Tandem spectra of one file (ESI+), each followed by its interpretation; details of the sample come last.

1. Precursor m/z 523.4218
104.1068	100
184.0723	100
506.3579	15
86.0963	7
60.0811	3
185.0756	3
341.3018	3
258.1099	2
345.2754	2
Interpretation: By mass alone: 104.1068 C5H14NO+, 86.0963 C5H12N+. Commonly read as 104.1068 (choline), though other structures fit. No formula scored well. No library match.

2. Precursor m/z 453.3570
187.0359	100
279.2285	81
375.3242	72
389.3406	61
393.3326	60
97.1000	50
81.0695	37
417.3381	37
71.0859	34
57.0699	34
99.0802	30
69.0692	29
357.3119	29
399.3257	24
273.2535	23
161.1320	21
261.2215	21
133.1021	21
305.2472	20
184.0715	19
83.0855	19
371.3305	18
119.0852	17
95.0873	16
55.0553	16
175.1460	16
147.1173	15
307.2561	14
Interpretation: Mass differences fit 2 H2O to 417.3381, 3 H2O to 399.3257, CH2O2 + H2O to 389.3406. By mass alone: 161.1320 C12H17+, 147.1173 C11H15+, 133.1021 C10H13+, 119.0852 C9H11+, 97.1000 C7H13+, 83.0855 C6H11+, 81.0695 C6H9+, 71.0859 C5H11+, 69.0692 C5H9+, 57.0699 C4H9+, 55.0553 C4H7+. No formula scored well. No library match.

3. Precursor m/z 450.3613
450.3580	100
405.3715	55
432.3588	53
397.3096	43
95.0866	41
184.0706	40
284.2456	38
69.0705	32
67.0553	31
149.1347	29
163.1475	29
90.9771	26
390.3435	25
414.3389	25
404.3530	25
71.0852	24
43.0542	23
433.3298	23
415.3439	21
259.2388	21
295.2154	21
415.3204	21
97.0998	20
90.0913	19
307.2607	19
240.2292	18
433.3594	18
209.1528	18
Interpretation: Mass differences fit 2 H2O to 414.3389. By mass alone: 163.1475 C12H19+, 97.0998 C7H13+, 95.0866 C7H11+, 90.0913 C4H12NO+, 71.0852 C5H11+, 69.0705 C5H9+, 67.0553 C5H7+, 43.0542 C3H7+. No formula scored well. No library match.

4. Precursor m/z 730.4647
730.4613	100	C38H69NO10P+ precursor
671.3888	36	C35H60O10P+
184.0721	16	C5H15NO4P+
547.3947	11	C33H55O6+
86.0953	7	C5H12N+
515.3660	6	C25H56O8P+
672.3901	5
698.4352	3	C37H65NO9P+
639.3644	2
712.4893	2
104.1079	2	C5H14NO+
525.4168	1
121.0641	1
547.4489	1
548.3998	1
191.0097	1
325.1733	1
56.0481	1
662.4120	1
554.3660	1
637.3420	1
474.3372	1
418.1160	1
Interpretation: A weak lead: PC 30:4;O2, C38H68NO10P, [M+H]+.

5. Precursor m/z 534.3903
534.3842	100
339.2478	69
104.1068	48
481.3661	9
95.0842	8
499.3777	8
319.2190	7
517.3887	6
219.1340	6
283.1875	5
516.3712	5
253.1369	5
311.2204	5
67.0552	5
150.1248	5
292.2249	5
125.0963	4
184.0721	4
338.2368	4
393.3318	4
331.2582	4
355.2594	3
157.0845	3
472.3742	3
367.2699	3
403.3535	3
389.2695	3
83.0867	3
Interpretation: By mass alone: 104.1068 C5H14NO+, 67.0552 C5H7+. Commonly read as 104.1068 (choline), though other structures fit. No formula scored well. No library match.

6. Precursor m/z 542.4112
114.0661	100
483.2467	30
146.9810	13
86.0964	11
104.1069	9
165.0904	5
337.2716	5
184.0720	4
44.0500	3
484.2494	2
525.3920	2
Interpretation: By mass alone: 104.1069 C5H14NO+, 86.0964 C5H12N+. No formula scored well. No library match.

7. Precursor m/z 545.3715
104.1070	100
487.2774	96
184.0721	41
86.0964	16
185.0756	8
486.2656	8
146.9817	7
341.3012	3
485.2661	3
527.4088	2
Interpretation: By mass alone: 104.1070 C5H14NO+, 86.0964 C5H12N+. Commonly read as 104.1070 (choline), though other structures fit. No formula scored well. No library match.

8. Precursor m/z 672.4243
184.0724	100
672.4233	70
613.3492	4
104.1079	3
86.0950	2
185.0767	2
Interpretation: Ion formula probably C33H64NNaO9P+.

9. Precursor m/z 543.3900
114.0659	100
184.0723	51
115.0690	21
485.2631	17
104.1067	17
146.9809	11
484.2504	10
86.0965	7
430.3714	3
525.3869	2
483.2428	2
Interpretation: By mass alone: 104.1067 C5H14NO+, 86.0965 C5H12N+. Commonly read as 104.1067 (choline), though other structures fit. No formula scored well. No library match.

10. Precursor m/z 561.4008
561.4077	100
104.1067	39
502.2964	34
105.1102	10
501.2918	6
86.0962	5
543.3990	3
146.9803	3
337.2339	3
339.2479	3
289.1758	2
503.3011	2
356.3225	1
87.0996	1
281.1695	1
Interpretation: By mass alone: 104.1067 C5H14NO+, 86.0962 C5H12N+. Commonly read as 104.1067 (choline), though other structures fit. No formula scored well. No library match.

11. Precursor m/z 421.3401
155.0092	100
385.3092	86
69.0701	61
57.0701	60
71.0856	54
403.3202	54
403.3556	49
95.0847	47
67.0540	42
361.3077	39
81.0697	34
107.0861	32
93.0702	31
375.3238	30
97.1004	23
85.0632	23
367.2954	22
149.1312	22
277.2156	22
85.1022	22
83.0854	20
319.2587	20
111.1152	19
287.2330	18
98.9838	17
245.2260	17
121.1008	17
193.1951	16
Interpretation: By mass alone: 121.1008 C9H13+, 107.0861 C8H11+, 97.1004 C7H13+, 93.0702 C7H9+, 85.1022 C6H13+, 83.0854 C6H11+, 81.0697 C6H9+, 71.0856 C5H11+, 69.0701 C5H9+, 67.0540 C5H7+, 57.0701 C4H9+. No formula scored well. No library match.

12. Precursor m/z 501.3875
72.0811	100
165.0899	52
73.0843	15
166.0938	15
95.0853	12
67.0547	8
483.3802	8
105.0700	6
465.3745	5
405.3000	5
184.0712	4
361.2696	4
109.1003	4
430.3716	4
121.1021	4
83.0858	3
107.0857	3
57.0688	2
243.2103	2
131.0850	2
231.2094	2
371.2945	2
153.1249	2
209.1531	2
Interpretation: Candidate ion formulas, none certain: C27H53N2O6+ (86% of fragment height). The first would be C27H52N2O6 as [M+H]+. If C27H53N2O6+: assigned ions: 483.3802 C27H51N2O5+, 405.3000 C25H41O4+, 361.2696 C18H37N2O5+, 165.0899 C10H13O2+, 109.1003 C8H13+, 105.0700 C8H9+, 95.0853 C7H11+, 72.0811 C4H10N+, 67.0547 C5H7+. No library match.

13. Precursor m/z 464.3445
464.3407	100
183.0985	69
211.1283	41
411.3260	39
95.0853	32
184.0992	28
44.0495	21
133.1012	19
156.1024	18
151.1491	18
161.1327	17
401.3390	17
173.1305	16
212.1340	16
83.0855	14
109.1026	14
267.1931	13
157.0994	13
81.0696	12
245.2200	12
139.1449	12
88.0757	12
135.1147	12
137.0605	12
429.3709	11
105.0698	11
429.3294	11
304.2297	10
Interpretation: By mass alone: 161.1327 C12H17+, 156.1024 C8H14NO2+, 151.1491 C11H19+, 133.1012 C10H13+, 105.0698 C8H9+, 95.0853 C7H11+, 88.0757 C4H10NO+, 83.0855 C6H11+, 81.0696 C6H9+, 44.0495 C2H6N+. No formula scored well. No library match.

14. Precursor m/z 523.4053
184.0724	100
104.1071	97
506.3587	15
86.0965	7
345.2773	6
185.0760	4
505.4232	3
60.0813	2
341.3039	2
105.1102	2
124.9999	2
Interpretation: By mass alone: 104.1071 C5H14NO+, 86.0965 C5H12N+. Commonly read as 104.1071 (choline), though other structures fit. No formula scored well. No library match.

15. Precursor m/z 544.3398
184.0726	100	C5H15NO4P+
104.1066	33	C5H14NO+
485.2609	27
544.3416	24	C28H51NO7P+ precursor
146.9805	9
86.0963	6	C5H12N+
114.0659	5
185.0753	3
486.2700	3
526.3260	3
115.0688	3
339.2863	2
60.0808	2
Interpretation: Likely the lipid LPC 20:4 (C28H50NO7P, [M+H]+).

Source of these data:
Source: Homo sapiens
Acquired on: 6545 Q-TOF LC/MS
Data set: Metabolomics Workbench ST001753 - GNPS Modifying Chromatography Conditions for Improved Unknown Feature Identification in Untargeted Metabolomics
Tags: GNPS
